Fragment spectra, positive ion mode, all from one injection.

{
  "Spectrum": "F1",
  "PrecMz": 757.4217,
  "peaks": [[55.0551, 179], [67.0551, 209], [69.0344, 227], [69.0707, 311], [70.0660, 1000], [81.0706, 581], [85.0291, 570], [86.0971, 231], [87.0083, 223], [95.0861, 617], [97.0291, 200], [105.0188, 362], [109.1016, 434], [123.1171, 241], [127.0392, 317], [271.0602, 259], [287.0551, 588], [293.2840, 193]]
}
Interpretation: By mass alone: 127.0392 C6H7O3+, 123.1171 C9H15+, 109.1016 C8H13+, 105.0188 C3H5O4+, 97.0291 C5H5O2+, 95.0861 C7H11+, 87.0083 C3H3O3+, 86.0971 C5H12N+, 85.0291 C4H5O2+. Possible markers: 86.0971 (leucine or isoleucine immonium). Collision energy 27.5.

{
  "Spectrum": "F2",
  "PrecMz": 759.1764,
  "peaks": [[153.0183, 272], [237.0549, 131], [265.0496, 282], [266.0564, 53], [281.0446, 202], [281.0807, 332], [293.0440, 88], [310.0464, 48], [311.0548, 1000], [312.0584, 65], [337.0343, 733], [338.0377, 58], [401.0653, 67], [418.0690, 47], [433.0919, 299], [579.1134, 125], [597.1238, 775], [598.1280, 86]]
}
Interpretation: Neutral losses: C6H10O5 to 597.1238, C6H12O6 to 579.1134. Collision energy 27.5.

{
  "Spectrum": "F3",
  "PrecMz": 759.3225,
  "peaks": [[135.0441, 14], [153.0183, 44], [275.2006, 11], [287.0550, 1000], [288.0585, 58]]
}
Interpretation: Ranked ion formulas (unconfirmed): C39H51O15+ (score 0.76, explains 100%). The first would be C39H50O15 as [M+H]+. Under C39H51O15+: assigned ions: 287.0550 C15H11O6+, 153.0183 C7H5O4+. Collision energy 27.5.

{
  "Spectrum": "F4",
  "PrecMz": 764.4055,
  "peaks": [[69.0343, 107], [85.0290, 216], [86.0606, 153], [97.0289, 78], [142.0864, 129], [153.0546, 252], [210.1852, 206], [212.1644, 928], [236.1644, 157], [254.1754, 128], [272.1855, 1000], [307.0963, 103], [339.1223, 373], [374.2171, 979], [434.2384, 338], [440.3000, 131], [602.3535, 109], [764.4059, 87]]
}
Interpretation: Neutral losses: C6H10O5 to 602.3535, C12H20O10 to 440.3000. By mass alone: 153.0546 C8H9O3+, 142.0864 C7H12NO2+, 97.0289 C5H5O2+, 86.0606 C4H8NO+, 85.0290 C4H5O2+. Collision energy 27.5.

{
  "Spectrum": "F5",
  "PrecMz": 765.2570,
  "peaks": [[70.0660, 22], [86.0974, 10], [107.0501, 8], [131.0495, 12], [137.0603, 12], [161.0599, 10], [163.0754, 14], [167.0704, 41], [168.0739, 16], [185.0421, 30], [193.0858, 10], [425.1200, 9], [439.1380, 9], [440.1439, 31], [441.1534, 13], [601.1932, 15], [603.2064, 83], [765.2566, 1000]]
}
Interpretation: Neutral losses: C6H10O5 to 603.2064, C12H20O10 to 441.1534. By mass alone: 137.0603 C8H9O2+. Collision energy 27.5.

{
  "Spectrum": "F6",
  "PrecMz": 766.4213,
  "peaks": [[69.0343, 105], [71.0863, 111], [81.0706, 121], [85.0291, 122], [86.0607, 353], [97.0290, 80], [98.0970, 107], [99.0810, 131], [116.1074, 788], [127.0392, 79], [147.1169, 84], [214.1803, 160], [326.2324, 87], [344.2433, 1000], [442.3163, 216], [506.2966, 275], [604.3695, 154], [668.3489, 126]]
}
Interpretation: Neutral losses: C6H10O5 to 604.3695, C12H20O10 to 442.3163. By mass alone: 147.1169 C11H15+, 127.0392 C6H7O3+, 116.1074 C6H14NO+, 99.0810 C6H11O+, 98.0970 C6H12N+, 97.0290 C5H5O2+, 86.0607 C4H8NO+, 85.0291 C4H5O2+, 81.0706 C6H9+. Collision energy 27.5.

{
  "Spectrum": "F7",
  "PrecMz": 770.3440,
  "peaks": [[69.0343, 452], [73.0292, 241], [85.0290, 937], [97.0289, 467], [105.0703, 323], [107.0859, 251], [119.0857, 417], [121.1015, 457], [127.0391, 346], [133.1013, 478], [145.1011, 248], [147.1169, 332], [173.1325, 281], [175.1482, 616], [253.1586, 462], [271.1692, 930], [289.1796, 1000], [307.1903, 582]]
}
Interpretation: By mass alone: 173.1325 C13H17+, 147.1169 C11H15+, 145.1011 C11H13+, 133.1013 C10H13+, 127.0391 C6H7O3+, 121.1015 C9H13+, 119.0857 C9H11+, 107.0859 C8H11+, 105.0703 C8H9+, 97.0289 C5H5O2+, 85.0290 C4H5O2+. Collision energy 27.5.

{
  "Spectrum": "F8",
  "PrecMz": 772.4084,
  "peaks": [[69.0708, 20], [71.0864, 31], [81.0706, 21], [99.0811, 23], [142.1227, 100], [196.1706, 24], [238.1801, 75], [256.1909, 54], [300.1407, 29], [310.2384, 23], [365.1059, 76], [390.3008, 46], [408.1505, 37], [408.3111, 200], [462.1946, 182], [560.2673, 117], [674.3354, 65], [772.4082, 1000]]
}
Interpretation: By mass alone: 142.1227 C8H16NO+, 99.0811 C6H11O+, 81.0706 C6H9+. Collision energy 27.5.

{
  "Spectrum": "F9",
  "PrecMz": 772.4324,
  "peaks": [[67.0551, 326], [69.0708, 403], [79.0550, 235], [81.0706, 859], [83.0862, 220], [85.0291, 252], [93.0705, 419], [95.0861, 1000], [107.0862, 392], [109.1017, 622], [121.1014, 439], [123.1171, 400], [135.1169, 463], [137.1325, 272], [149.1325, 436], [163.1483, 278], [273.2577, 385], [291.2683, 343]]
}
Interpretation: By mass alone: 163.1483 C12H19+, 149.1325 C11H17+, 137.1325 C10H17+, 135.1169 C10H15+, 123.1171 C9H15+, 121.1014 C9H13+, 109.1017 C8H13+, 107.0862 C8H11+, 95.0861 C7H11+, 93.0705 C7H9+, 85.0291 C4H5O2+, 83.0862 C6H11+. Collision energy 27.5.

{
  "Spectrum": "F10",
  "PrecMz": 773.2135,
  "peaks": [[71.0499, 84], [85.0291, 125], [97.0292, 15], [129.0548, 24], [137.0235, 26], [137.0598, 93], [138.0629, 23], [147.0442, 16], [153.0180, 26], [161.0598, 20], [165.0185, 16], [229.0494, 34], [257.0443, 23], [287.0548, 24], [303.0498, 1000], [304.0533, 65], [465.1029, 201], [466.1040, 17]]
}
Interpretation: C33H41O21+; most likely C33H40O21 as [M+H]+. No structure assigned. Class: Flavonoids. Estimated probability 0.97. Collision energy 27.5.
Candidates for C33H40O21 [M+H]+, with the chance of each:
  CC1OC(OC2C(Oc3c(-c4ccc(O)c(O)c4)oc4cc(OC5OC(CO)C(O)C(O)C5O)cc(O)c4c3=O)OC(CO)C(O)C2O)C(O)C(O)C1O: 8%
  CC1OC(OCC2OC(Oc3c(-c4ccc(O)cc4)oc4cc(O)c(OC5OC(CO)C(O)C(O)C5O)c(O)c4c3=O)C(O)C(O)C2O)C(O)C(O)C1O: 4%
  CC1OC(OCC2OC(Oc3cc(O)c4c(=O)c(OC5OC(CO)C(O)C(O)C5O)c(-c5ccc(O)c(O)c5)oc4c3)C(O)C(O)C2O)C(O)C(O)C1O: 3%
  something else: 85%
Peaks:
  m/z 465.1029 C21H21O12+
  m/z 303.0498 C15H11O7+
  m/z 137.0598 C8H9O2+
  m/z 85.0291 C4H5O2+
  m/z 71.0499 C4H7O+

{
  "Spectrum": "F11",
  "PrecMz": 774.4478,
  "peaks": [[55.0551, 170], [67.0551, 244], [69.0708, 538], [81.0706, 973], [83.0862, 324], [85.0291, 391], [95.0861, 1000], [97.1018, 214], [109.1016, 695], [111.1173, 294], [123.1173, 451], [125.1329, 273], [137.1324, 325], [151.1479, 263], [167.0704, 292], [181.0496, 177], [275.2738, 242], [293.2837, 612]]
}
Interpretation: By mass alone: 137.1324 C10H17+, 125.1329 C9H17+, 123.1173 C9H15+, 111.1173 C8H15+, 109.1016 C8H13+, 97.1018 C7H13+, 95.0861 C7H11+, 85.0291 C4H5O2+, 83.0862 C6H11+. Collision energy 27.5.

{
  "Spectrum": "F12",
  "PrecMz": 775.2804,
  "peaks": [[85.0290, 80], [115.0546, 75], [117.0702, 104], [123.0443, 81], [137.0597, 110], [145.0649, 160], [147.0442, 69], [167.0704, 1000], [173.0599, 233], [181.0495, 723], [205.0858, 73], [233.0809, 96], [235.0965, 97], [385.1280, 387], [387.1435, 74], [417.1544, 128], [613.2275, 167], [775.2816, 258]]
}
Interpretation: C38H47O17+; most likely C38H46O17 as [M+H]+. No structure assigned. Estimated probability 0.81. Collision energy 27.5.
Peaks:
  m/z 775.2816 precursor
  m/z 613.2275 C32H37O12+ (loss of C6H10O5)
  m/z 417.1544 C22H25O8+
  m/z 387.1435 C21H23O7+
  m/z 385.1280 C21H21O7+
  m/z 235.0965 C13H15O4+
  m/z 233.0809 C13H13O4+
  m/z 205.0858 C12H13O3+
  m/z 181.0495 C9H9O4+
  m/z 173.0599 C11H9O2+
  m/z 167.0704 C9H11O3+
  m/z 147.0442 C9H7O2+
  m/z 145.0649 C10H9O+
  m/z 137.0597 C8H9O2+
  m/z 123.0443 C7H7O2+
  m/z 117.0702 C9H9+
  m/z 115.0546 C9H7+
  m/z 85.0290 C4H5O2+

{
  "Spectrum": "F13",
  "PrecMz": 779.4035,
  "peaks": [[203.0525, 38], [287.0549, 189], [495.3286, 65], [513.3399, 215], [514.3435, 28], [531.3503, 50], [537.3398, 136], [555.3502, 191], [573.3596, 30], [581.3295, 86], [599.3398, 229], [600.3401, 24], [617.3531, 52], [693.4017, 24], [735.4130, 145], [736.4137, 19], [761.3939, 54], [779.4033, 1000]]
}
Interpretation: Neutral losses: H2O to 761.3939, C6H10O5 to 617.3531, C6H12O6 to 599.3398. Collision energy 27.5.

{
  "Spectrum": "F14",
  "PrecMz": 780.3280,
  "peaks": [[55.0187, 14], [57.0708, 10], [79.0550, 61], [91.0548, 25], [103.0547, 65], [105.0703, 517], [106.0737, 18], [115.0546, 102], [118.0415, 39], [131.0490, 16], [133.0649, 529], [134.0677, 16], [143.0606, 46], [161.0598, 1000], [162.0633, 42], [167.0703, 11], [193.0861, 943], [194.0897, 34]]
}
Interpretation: By mass alone: 115.0546 C9H7+, 105.0703 C8H9+, 103.0547 C8H7+. Collision energy 27.5.

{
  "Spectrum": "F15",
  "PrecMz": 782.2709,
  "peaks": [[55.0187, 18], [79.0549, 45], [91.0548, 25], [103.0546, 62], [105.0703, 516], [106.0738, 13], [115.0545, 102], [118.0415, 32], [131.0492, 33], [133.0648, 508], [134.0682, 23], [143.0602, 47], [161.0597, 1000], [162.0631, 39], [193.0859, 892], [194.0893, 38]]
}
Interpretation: By mass alone: 115.0545 C9H7+, 105.0703 C8H9+, 103.0546 C8H7+. Collision energy 27.5.

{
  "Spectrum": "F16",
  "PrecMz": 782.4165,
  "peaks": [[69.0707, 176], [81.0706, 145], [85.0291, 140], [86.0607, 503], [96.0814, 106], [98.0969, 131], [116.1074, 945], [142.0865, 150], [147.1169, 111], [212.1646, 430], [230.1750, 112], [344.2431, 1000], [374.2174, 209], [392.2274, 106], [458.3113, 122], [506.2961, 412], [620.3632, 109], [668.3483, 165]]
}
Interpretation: Neutral losses: C6H10O5 to 620.3632, C12H20O10 to 458.3113. By mass alone: 147.1169 C11H15+, 142.0865 C7H12NO2+, 116.1074 C6H14NO+, 98.0969 C6H12N+, 96.0814 C6H10N+, 86.0607 C4H8NO+, 85.0291 C4H5O2+, 81.0706 C6H9+. Collision energy 27.5.

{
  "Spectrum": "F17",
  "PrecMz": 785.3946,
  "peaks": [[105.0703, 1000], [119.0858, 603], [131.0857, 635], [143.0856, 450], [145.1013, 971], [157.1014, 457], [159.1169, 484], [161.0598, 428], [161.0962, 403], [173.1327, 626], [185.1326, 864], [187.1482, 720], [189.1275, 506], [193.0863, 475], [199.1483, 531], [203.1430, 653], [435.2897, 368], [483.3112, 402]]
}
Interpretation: By mass alone: 173.1327 C13H17+, 159.1169 C12H15+, 157.1014 C12H13+, 145.1013 C11H13+, 143.0856 C11H11+, 131.0857 C10H11+, 119.0858 C9H11+, 105.0703 C8H9+. Collision energy 27.5.

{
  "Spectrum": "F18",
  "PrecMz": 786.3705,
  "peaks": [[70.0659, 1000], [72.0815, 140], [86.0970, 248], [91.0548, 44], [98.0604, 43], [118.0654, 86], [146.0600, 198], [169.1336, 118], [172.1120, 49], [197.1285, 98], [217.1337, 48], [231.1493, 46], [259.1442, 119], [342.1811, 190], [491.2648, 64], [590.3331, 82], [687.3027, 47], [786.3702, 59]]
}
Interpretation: By mass alone: 169.1336 C9H17N2O+, 146.0600 C9H8NO+, 118.0654 C8H8N+, 86.0970 C5H12N+. Possible markers: 86.0970 (leucine or isoleucine immonium). Collision energy 27.5.

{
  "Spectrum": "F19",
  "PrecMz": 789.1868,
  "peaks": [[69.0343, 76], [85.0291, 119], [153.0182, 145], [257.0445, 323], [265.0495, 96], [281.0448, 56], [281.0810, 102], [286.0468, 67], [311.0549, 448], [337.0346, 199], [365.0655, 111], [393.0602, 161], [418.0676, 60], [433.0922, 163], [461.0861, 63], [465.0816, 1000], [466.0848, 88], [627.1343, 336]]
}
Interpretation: C36H37O20+; most likely C36H36O20 as [M+H]+. No structure assigned. Estimated probability 0.72. Collision energy 27.5.
Peaks:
  m/z 627.1343 C30H27O15+ (loss of C6H10O5)
  m/z 465.0816 C24H17O10+
  m/z 433.0922 C24H17O8+
  m/z 393.0602 C21H13O8+
  m/z 365.0655 C20H13O7+
  m/z 311.0549 C17H11O6+
  m/z 281.0810 C17H13O4+
  m/z 281.0448 C16H9O5+
  m/z 265.0495 C16H9O4+
  m/z 257.0445 C14H9O5+
  m/z 153.0182 C7H5O4+
  m/z 85.0291 C4H5O2+
  m/z 69.0343 C4H5O+

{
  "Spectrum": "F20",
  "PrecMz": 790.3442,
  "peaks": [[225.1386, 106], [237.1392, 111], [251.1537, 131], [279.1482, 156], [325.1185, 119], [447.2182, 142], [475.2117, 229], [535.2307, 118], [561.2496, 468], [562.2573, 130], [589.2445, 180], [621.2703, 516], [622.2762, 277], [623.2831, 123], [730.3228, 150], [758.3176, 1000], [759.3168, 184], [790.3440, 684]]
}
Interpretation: Neutral losses: C2H4O2 to 730.3228. Collision energy 27.5.

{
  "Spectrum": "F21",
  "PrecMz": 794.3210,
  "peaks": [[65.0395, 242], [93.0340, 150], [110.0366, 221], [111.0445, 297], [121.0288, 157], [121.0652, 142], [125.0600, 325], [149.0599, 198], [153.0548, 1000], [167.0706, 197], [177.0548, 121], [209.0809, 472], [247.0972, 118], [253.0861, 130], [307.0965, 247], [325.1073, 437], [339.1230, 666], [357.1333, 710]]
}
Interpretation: [M+NH4]+ of C38H48O17; a weak lead is COc1cc(C(O)C(CO)Oc2c(OC)cc(C3OC(c4cc(OC)c(O)c(OC)c4)C4COCC34)cc2OC)ccc1OC1OC(CO)C(O)C(O)C1O or something close to it. Estimated probability 0.50. Collision energy 27.5.
Peaks:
  m/z 357.1333 C20H21O6+
  m/z 339.1230 C20H19O5+
  m/z 325.1073 C19H17O5+
  m/z 307.0965 C19H15O4+
  m/z 253.0861 C16H13O3+
  m/z 247.0972 C14H15O4+
  m/z 209.0809 C11H13O4+
  m/z 177.0548 C10H9O3+
  m/z 167.0706 C9H11O3+
  m/z 153.0548 C8H9O3+
  m/z 149.0599 C9H9O2+
  m/z 125.0600 C7H9O2+
  m/z 121.0652 C8H9O+
  m/z 121.0288 C7H5O2+
  m/z 111.0445 C6H7O2+
  m/z 110.0366 C6H6O2+•
  m/z 93.0340 C6H5O+
  m/z 65.0395 C5H5+

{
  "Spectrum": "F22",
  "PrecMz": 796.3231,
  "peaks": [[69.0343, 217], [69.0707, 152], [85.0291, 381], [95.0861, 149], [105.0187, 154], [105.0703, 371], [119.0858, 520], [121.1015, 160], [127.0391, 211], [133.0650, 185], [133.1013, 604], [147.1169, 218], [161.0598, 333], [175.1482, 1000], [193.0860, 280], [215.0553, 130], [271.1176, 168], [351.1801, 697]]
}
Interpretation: By mass alone: 147.1169 C11H15+, 133.1013 C10H13+, 127.0391 C6H7O3+, 121.1015 C9H13+, 119.0858 C9H11+, 105.0703 C8H9+, 105.0187 C3H5O4+, 95.0861 C7H11+, 85.0291 C4H5O2+. Collision energy 27.5.

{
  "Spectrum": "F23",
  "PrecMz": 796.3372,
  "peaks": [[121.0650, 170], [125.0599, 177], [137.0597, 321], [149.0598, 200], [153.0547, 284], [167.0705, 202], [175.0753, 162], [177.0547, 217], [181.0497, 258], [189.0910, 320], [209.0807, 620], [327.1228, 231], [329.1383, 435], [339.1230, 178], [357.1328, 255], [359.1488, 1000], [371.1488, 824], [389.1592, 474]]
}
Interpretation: By mass alone: 153.0547 C8H9O3+, 125.0599 C7H9O2+, 121.0650 C8H9O+. Collision energy 27.5.

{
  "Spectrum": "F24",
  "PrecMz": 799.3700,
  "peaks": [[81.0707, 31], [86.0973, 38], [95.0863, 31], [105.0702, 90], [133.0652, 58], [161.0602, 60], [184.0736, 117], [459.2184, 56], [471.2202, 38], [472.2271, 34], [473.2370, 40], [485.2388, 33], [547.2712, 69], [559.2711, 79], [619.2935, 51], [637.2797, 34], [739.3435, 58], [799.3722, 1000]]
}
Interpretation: By mass alone: 105.0702 C8H9+. Collision energy 27.5.

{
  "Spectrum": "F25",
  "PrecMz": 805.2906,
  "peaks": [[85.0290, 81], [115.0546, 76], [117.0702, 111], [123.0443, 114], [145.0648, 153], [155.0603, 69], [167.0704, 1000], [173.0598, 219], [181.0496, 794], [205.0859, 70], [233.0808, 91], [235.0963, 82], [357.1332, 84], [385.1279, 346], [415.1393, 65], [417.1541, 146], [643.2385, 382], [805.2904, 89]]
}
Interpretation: C39H49O18+; most likely C39H48O18 as [M+H]+. No structure assigned. Estimated probability 0.83. Collision energy 27.5.
Peaks:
  m/z 805.2904 precursor
  m/z 643.2385 C33H39O13+ (loss of C6H10O5)
  m/z 417.1541 C22H25O8+
  m/z 415.1393 C22H23O8+
  m/z 385.1279 C21H21O7+
  m/z 357.1332 C20H21O6+
  m/z 235.0963 C13H15O4+
  m/z 233.0808 C13H13O4+
  m/z 205.0859 C12H13O3+
  m/z 181.0496 C9H9O4+
  m/z 173.0598 C11H9O2+
  m/z 167.0704 C9H11O3+
  m/z 145.0648 C10H9O+
  m/z 123.0443 C7H7O2+
  m/z 117.0702 C9H9+
  m/z 115.0546 C9H7+
  m/z 85.0290 C4H5O2+

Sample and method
Organism listed for the study: Platycodon grandiflorus
Mass spectrometer: Q Exactive
Project: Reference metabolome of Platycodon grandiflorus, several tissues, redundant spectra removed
